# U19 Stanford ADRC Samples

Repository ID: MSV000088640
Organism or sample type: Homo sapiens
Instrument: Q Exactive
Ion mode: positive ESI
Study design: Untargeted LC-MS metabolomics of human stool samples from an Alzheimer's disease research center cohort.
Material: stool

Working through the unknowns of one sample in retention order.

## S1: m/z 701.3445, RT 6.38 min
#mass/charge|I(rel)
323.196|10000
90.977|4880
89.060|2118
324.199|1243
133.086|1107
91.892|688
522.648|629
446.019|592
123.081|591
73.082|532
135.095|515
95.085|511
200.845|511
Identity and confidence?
Small ions: 133.086 C6H13O3+, 123.081 C8H11O+, 95.085 C7H11+, 89.060 C4H9O2+.

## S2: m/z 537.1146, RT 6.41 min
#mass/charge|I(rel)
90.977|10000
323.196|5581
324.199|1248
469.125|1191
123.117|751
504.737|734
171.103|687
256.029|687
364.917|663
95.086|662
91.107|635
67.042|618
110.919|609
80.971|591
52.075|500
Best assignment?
Small ions: 123.117 C9H15+, 95.086 C7H11+.

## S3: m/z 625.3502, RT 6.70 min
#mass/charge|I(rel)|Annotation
395.256|10000|C24H36NaO3+
219.174|4492|C15H23O+
396.259|2983|
625.351|1254|C38H50NaO6+ (precursor)
220.178|820|
95.086|722|C7H11+
109.101|720|C8H13+
448.861|715|
215.854|593|
456.838|585|
515.541|565|
181.135|558|
111.900|532|
71.881|495|
57.071|436|C4H9+
56.912|423|
Identity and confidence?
Ion C38H50NaO6+, likely [M+Na]+ of C38H50O6; structure open. Likely class: Steroids and steroid derivatives. This ion alone may not settle the call. Confidence 0.87.
